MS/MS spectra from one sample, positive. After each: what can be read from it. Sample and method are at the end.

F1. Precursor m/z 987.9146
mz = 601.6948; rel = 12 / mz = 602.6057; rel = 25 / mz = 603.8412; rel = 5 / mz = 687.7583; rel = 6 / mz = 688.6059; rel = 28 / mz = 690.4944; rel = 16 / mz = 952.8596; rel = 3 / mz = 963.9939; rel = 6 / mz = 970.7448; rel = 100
Ion formula probably C63H120NO6+. The selected precursor is its M+1 isotope peak. RT = 30.3 min

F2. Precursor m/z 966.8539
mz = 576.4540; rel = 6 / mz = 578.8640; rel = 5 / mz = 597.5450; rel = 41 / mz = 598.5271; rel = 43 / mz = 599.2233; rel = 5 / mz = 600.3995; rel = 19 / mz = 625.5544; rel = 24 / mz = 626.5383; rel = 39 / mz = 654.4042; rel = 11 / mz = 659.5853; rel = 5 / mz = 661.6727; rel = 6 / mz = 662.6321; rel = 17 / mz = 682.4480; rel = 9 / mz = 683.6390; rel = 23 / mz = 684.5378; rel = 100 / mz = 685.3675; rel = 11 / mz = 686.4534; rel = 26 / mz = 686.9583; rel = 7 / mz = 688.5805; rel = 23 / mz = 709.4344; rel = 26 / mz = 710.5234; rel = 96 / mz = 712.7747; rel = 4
Ion formula probably C62H112NO6+. RT = 30.4 min.
Fragment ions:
  m/z 597.5450 C37H73O5+
  m/z 625.5544 C42H73O3+
  m/z 626.5383 C37H72NO6+
  m/z 683.6390 C46H83O3+

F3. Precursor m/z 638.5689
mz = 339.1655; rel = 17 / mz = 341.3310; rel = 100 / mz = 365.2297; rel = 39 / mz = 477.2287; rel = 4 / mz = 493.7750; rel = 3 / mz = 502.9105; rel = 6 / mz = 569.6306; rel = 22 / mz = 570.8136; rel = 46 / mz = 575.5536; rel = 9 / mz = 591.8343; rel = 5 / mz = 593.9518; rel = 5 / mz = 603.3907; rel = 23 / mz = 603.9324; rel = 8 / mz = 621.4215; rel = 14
Ion formula probably C39H76NO5+. This scan alone may not settle the call. Much of the strong signal is not assigned to this ion. RT = 31.1 min

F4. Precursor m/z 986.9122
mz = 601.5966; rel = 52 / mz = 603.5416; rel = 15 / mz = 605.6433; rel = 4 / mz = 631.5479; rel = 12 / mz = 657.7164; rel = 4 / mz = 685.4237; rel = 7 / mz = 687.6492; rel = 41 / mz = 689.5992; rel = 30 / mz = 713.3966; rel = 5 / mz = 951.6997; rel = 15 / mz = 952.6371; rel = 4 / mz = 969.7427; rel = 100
Ion formula probably C63H120NO6+. RT = 30.0 min.
Fragment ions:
  m/z 601.5966 C41H77O2+
  m/z 687.6492 C42H87O6+

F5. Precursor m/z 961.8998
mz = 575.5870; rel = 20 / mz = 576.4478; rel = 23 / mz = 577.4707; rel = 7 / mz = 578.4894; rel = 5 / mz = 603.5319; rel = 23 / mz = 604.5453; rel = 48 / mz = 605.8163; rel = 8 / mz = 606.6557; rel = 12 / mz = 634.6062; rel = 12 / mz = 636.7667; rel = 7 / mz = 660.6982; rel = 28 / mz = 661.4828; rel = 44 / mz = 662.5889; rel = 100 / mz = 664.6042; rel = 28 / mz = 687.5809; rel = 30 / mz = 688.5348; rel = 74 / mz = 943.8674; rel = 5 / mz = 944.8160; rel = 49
Ion formula probably C61H118NO6+. The selected precursor is its M+1 isotope peak. RT = 30.0 min

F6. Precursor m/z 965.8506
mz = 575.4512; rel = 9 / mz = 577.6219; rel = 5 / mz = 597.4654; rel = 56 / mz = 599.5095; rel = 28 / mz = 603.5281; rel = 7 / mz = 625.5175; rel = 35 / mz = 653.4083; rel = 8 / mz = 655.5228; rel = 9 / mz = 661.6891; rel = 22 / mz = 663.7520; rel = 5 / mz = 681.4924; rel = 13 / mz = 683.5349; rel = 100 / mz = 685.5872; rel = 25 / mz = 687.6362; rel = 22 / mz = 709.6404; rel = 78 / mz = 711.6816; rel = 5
Ion formula probably C63H113O6+. Much of the strong signal is not assigned to this ion. RT = 30.2 min

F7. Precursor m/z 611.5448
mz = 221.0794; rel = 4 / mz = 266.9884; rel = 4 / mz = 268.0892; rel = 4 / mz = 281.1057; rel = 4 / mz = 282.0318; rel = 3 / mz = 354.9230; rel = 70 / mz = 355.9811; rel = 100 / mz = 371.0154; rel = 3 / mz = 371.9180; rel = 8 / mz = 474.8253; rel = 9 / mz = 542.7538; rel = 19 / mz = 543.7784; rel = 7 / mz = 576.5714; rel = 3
Likely inorganic or metal-containing ion. RT = 31.0 min

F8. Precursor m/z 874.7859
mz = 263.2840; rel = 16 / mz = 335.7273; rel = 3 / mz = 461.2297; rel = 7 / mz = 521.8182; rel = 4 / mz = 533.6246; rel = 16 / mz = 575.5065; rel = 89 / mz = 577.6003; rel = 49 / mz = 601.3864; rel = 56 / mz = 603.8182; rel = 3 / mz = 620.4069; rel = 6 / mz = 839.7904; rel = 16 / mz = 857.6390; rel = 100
Ion formula probably C55H104NO6+. Much of the strong signal is not assigned to this ion. RT = 30.6 min

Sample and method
Organism: Mus musculus
Mass spectrometer: LTQ-FT Thermo Scientific
Material: hepatocyte lipid droplets
Method: TG positive mode LC-MS, LTQ ion trap
Treatment: fasted, normal chow diet
Genotype: wild type
Data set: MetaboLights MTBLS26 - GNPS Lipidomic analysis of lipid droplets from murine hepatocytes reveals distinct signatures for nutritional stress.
Keywords: murine
Repository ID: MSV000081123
